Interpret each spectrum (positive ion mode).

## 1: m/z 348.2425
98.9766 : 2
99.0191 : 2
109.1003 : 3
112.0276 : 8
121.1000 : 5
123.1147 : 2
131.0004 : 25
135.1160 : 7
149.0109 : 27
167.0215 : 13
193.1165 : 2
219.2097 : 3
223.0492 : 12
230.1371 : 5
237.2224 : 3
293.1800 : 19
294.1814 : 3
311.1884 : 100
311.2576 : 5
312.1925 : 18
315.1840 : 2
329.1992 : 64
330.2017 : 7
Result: Fragments with one fitting formula: 135.1160 C10H15+, 121.1000 C9H13+. It comes off at 445 s.

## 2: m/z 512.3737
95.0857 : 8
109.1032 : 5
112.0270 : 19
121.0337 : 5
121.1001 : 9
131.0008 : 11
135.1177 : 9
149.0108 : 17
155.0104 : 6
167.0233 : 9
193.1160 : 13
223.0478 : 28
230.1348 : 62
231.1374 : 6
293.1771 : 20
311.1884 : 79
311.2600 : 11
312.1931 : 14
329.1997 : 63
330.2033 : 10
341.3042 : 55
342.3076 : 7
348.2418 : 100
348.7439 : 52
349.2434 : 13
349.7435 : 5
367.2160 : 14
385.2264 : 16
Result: Fragments with one fitting formula: 121.1001 C9H13+, 95.0857 C7H11+. It comes off at 446 s.

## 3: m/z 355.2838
67.0548 : 12 C5H7+
69.0700 : 11 C5H9+
79.0548 : 15 C6H7+
81.0699 : 51 C6H9+
83.0855 : 11 C6H11+
91.0543 : 23 C7H7+
93.0686 : 27 C7H9+
95.0850 : 100 C7H11+
96.0908 : 11
105.0684 : 18 C8H9+
107.0855 : 25 C8H11+
109.1009 : 77 C8H13+
119.0842 : 24 C9H11+
121.1002 : 43 C9H13+
123.1169 : 30 C9H15+
133.1002 : 44 C10H13+
135.1165 : 27 C10H15+
137.1317 : 27 C10H17+
147.1166 : 35 C11H15+
149.1311 : 29 C11H17+
151.1477 : 19 C11H19+
161.1322 : 36 C12H17+
163.1472 : 28 C12H19+
175.1450 : 20
189.1631 : 15 C14H21+
245.2268 : 58 C18H29+
263.2365 : 85 C18H31O+
337.2726 : 35 C21H37O3+
Result: Ion C21H39O4+, likely [M+H]+ of C21H38O4; structure open. It comes off at 454 s.

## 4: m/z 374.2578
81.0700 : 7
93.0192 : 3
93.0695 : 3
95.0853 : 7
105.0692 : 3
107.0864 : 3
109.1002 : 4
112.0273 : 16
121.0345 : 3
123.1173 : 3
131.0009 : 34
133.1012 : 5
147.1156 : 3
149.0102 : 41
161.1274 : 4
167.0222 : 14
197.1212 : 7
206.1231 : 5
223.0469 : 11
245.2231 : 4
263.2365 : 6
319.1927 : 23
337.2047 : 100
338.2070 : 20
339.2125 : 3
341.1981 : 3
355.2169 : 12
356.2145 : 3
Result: Fragments with one fitting formula: 95.0853 C7H11+, 81.0700 C6H9+. It comes off at 454 s.

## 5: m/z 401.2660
91.0550 : 5
105.0696 : 5 C8H9+
107.0880 : 5
123.0800 : 5 C8H11O+
130.9990 : 6
149.0128 : 11
151.0743 : 100 C9H11O2+
167.0208 : 9
172.0984 : 6
177.0891 : 4 C11H13O2+
181.1041 : 5
191.1047 : 8
209.1152 : 5
343.1943 : 24
344.1984 : 6
361.2050 : 7
399.3079 : 5
401.2667 : 68 C23H38NaO4+ (precursor)
Result: Tentatively the lipid MG 20:4 (C23H38O4, [M+Na]+). This ion alone may not settle the call. It comes off at 456 s.

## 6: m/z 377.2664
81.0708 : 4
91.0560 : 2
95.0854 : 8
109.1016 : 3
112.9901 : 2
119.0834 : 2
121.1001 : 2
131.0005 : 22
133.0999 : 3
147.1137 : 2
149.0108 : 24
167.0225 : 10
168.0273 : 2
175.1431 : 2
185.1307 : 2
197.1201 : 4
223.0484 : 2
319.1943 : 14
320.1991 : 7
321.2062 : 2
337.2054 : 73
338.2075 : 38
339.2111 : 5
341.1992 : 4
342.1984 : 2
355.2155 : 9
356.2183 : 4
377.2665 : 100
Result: Tentative composition C21H38NaO4+. This ion alone may not settle the call. Some main peaks are unassigned, so the spectrum may be mixed. It comes off at 458 s.

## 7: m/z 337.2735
67.0554 : 17
69.0701 : 9 C5H9+
79.0545 : 23 C6H7+
81.0702 : 72 C6H9+
83.0863 : 15 C6H11+
91.0541 : 19 C7H7+
93.0698 : 27 C7H9+
95.0853 : 99 C7H11+
96.0880 : 6
97.0638 : 8 C6H9O+
97.1007 : 14 C7H13+
105.0694 : 22 C8H9+
107.0849 : 27 C8H11+
109.1002 : 61 C8H13+
119.0850 : 26 C9H11+
121.1004 : 28 C9H13+
123.1155 : 21 C9H15+
133.0994 : 31
135.1156 : 20 C10H15+
137.1325 : 10 C10H17+
147.1159 : 27 C11H15+
149.1306 : 11
151.1469 : 6 C11H19+
161.1314 : 17 C12H17+
163.1468 : 10 C12H19+
175.1465 : 12 C13H19+
263.2364 : 18 C18H31O+
337.2731 : 100 C21H37O3+ (precursor)
Result: Tentatively the lipid MG 18:2 (C21H38O4, [M+H-H2O]+). It comes off at 459 s.

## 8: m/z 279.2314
67.0558 : 24
79.0549 : 15 C6H7+
81.0699 : 92 C6H9+
83.0849 : 6 C6H11+
91.0539 : 15 C7H7+
93.0699 : 14 C7H9+
95.0853 : 100 C7H11+
96.0880 : 10
105.0680 : 6
107.0858 : 20 C8H11+
109.1011 : 54 C8H13+
119.0871 : 11
121.1013 : 16 C9H13+
123.1164 : 27 C9H15+
131.0842 : 11 C10H11+
133.1014 : 9 C10H13+
135.0842 : 5
135.1151 : 12 C10H15+
137.1325 : 6 C10H17+
145.1009 : 5 C11H13+
147.1159 : 5 C11H15+
161.1341 : 5
173.1287 : 8
187.1421 : 6
279.2302 : 5 C18H31O2+ (precursor)
Result: Probably FA 18:3, C18H30O2, as [M+H]+. It comes off at 461 s.

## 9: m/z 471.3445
173.0570 : 2 C9H10NaO2+
321.2762 : 20
322.2802 : 5
335.1839 : 1
471.3441 : 100 C28H48NaO4+ (precursor)
Result: Tentative composition C28H48NaO4+. It comes off at 465 s.
Chance of each structure for C28H48O4 [M+Na]+: Typhasterol, CC(C)C(C)C(O)C(O)C(C)C1CCC2C3CC(=O)C4CC(O)CCC4(C)C3CCC12C 0.11 | something else 0.89

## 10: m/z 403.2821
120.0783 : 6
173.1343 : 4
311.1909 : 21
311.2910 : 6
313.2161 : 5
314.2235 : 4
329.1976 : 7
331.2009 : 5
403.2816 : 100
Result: Tentative composition C23H40NaO4+. This ion alone may not settle the call. It comes off at 473 s.

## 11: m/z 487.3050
77.9544 : 5
93.0702 : 5 C7H9+
95.0851 : 8 C7H11+
107.0870 : 6
109.1000 : 6 C8H13+
123.1173 : 6 C9H15+
133.1015 : 5 C10H13+
147.1203 : 5
149.1284 : 6
151.0740 : 5 C9H11O2+
169.0862 : 9 C9H13O3+
181.0829 : 7
182.0592 : 7
191.0707 : 5 C11H11O3+
192.0466 : 5
195.1001 : 6 C11H15O3+
197.0796 : 100 C10H13O4+
198.0842 : 11
205.0829 : 6
223.0969 : 6 C12H15O4+
231.1004 : 15 C14H15O3+
235.0966 : 14 C13H15O4+
237.1123 : 10 C13H17O4+
249.1179 : 6
263.1237 : 7
313.2043 : 5
469.2947 : 7 C29H41O5+
485.3286 : 13
Result: Tentative composition C29H43O6+. It comes off at 477 s.

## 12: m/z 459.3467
95.0860 : 3
121.0998 : 3
123.1165 : 3
135.1145 : 4
137.0936 : 3
149.0945 : 16 C10H13O+
149.1302 : 3
163.1102 : 6 C11H15O+
165.0900 : 100 C10H13O2+
166.0937 : 12
175.1115 : 4 C12H15O+
176.1131 : 2
177.0899 : 14 C11H13O2+
187.1100 : 4 C13H15O+
189.0899 : 4 C12H13O2+
189.1259 : 3
191.1058 : 11 C12H15O2+
199.1086 : 4
201.1260 : 3
203.1083 : 7
205.1213 : 21 C13H17O2+
217.1221 : 2
219.1368 : 6 C14H19O2+
231.1369 : 3
233.1546 : 3
413.3427 : 8
441.3351 : 8 C29H45O3+
442.3440 : 3
Result: Ion C29H47O4+, likely [M+H]+ of C29H46O4; structure open. Class: Prenol lipids. It comes off at 485 s.
Chance of each structure for C29H46O4 [M+H]+: CC(=CCCC(C)CCCC(C)CCCC1(C)CCc2c(C)c(O)c(C)c(C)c2O1)C(=O)O (in silico) 0.13 | Cc1c(C)c2c(c(C=O)c1O)CCC(C)(C(=O)CCC(C)CCCC(C)CCCC(C)C)O2 0.10 | something else 0.77

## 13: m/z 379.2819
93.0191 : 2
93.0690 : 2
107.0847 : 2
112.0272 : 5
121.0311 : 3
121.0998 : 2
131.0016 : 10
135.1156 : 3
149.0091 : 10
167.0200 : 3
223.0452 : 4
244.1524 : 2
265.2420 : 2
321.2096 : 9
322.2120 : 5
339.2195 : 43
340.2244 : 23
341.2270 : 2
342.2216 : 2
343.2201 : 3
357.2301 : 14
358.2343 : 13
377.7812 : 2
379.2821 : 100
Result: Ion formula C21H40NaO4+; adduct and structure open. This ion alone may not settle the call. Some main peaks are unassigned, so the spectrum may be mixed. It comes off at 487 s.

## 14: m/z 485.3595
187.0367 : 100 C9H8NaO3+
188.0406 : 5
319.2581 : 6 C19H36NaO2+
321.2785 : 8 C21H37O2+
483.3182 : 20
483.3799 : 12
485.3578 : 17 C29H50NaO4+ (precursor)
Result: Tentative composition C29H50NaO4+. This ion alone may not settle the call. It comes off at 491 s.

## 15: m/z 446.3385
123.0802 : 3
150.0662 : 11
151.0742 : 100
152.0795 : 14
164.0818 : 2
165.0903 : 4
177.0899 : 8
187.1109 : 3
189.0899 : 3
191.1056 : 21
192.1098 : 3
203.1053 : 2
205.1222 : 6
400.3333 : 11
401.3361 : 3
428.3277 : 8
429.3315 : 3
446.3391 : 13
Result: Neutral losses: CH2O2 to 400.3333. Formula candidates: C26H44N3O3+ 0.88. The first would be C26H43N3O3 as [M+H]+. Under C26H44N3O3+: peaks explained: 428.3277 C26H42N3O2+, 400.3333 C25H42N3O+, 205.1222 C13H17O2+, 191.1056 C12H15O2+, 177.0899 C11H13O2+, 151.0742 C9H11O2+, 150.0662 C7H8N3O+. It comes off at 505 s.

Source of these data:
Organism: Mus musculus
MS platform: impact
Method: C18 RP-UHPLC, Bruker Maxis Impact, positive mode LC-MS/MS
